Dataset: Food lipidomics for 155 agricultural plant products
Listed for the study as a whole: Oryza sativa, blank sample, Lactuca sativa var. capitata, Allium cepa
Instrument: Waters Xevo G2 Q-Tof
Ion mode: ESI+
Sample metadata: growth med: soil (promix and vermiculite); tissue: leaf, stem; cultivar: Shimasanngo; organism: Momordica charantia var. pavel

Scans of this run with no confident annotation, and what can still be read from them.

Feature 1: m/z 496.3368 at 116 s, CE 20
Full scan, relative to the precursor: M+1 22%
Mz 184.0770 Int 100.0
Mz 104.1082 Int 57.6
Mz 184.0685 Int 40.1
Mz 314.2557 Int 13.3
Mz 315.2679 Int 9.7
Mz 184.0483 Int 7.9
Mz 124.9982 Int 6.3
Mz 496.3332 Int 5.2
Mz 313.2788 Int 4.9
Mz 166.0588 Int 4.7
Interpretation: The ion is C24H51NO7P+. This scan alone may not settle the call.

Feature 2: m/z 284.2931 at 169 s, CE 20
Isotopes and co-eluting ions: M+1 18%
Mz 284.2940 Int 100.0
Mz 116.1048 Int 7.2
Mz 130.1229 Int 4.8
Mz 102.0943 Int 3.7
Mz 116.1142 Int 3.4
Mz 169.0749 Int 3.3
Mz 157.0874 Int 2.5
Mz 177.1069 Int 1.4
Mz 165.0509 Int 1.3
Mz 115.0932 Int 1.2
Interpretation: Best ion formula, uncertain: C18H38NO+.

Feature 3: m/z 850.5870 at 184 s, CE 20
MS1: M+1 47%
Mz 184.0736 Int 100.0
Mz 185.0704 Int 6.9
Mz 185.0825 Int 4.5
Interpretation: Likely the lipid PC 40:6;O (C48H84NO9P, [M+H]+).
Annotated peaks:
  184.0736 = C5H15NO4P+

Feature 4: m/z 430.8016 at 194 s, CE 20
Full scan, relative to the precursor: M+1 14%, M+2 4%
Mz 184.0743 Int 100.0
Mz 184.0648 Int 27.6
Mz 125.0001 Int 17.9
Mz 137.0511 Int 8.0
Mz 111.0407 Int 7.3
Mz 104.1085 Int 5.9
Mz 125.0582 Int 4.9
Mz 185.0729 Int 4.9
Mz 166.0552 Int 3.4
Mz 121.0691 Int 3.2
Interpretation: Likely multiply charged ion. Another ion of the same compound would help confirm this.

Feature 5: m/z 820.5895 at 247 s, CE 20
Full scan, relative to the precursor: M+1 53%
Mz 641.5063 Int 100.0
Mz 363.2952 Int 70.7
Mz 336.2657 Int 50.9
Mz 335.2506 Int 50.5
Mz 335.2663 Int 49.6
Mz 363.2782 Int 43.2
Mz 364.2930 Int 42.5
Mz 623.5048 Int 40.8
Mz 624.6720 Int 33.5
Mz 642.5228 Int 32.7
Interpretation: Formula: undetermined. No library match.

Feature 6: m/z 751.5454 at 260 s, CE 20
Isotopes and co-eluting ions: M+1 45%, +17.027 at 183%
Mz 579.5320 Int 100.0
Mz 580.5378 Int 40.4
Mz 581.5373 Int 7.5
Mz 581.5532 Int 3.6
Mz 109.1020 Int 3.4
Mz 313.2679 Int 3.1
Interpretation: Best ion formula, uncertain: C40H80O10P+.
Annotated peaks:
  579.5320 = C37H71O4+

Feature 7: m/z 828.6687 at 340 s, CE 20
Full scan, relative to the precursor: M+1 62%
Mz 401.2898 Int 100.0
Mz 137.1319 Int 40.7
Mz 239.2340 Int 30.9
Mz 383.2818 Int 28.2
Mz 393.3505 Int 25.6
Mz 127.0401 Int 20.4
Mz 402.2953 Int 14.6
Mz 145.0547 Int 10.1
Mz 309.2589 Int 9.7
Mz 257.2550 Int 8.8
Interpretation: The ion is C51H90NO7+. Class: Steroids and steroid derivatives. This scan alone may not settle the call.
Annotated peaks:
  401.2898 = C22H41O6+
  393.3505 = C29H45+
  383.2818 = C25H37NO2+•
  309.2589 = C23H33+
  137.1319 = C10H17+

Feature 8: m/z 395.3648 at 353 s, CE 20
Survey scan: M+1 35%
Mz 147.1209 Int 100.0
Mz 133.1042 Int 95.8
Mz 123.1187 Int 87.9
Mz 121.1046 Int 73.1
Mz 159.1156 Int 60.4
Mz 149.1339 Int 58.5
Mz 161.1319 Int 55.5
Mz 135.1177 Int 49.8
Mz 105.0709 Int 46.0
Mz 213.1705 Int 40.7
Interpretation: The ion is C29H47+. May be an in-source fragment. Much of the strong signal is not assigned to this ion.

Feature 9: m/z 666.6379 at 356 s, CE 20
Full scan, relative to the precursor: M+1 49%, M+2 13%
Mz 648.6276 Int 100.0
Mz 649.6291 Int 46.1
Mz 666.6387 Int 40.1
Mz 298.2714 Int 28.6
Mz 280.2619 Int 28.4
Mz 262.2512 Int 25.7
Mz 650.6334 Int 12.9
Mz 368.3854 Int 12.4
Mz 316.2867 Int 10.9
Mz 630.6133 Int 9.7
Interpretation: The ion is C42H84NO4+. This scan alone may not settle the call.

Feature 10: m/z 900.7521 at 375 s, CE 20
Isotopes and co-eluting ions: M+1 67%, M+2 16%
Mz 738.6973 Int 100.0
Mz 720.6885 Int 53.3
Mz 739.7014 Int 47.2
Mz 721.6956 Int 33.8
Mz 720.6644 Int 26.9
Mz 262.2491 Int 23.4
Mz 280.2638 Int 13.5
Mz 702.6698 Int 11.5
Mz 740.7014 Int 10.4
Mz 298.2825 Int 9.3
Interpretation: Likely formula C52H101NO10 ([M+H]+, ion C52H102NO10+). This scan alone may not settle the call.
Annotated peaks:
  740.7014 = C50H92O3+•
  738.6973 = C46H92NO5+
  720.6885 = C46H90NO4+
  720.6644 = C49H86NO2+
  702.6698 = C50H86O+•
  280.2638 = C18H34NO+

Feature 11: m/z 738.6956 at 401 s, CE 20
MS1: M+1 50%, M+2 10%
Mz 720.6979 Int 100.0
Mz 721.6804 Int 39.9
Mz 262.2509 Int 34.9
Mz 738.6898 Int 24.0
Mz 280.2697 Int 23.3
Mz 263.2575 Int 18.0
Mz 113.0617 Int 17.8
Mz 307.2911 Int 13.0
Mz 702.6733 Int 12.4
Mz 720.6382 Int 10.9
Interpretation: Best ion formula, uncertain: C46H92NO5+. Much of the strong signal is not assigned to this ion.

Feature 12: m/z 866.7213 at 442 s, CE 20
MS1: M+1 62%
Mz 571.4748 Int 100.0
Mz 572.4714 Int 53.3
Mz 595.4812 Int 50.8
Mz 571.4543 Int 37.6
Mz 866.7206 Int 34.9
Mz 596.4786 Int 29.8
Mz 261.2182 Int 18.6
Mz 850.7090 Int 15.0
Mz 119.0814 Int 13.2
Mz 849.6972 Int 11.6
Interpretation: The ion is C55H96NO6+. Class: Glycerolipids. This scan alone may not settle the call.
Annotated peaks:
  866.7206 = C55H96NO6+ (precursor)
  850.7090 = C55H94O6+•
  849.6972 = C55H93O6+
  596.4786 = C39H64O4+•
  595.4812 = C35H65NO6+•
  571.4748 = C37H63O4+

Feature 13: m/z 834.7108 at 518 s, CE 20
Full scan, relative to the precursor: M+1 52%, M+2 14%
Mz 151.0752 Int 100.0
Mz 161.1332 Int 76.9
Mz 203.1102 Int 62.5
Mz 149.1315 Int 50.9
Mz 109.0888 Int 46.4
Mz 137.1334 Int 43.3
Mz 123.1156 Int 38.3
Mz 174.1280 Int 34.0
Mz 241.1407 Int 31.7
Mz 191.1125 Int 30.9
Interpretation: Small ions: 174.1280 C12H16N+, 161.1332 C12H17+, 137.1334 C10H17+. Formula: undetermined. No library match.
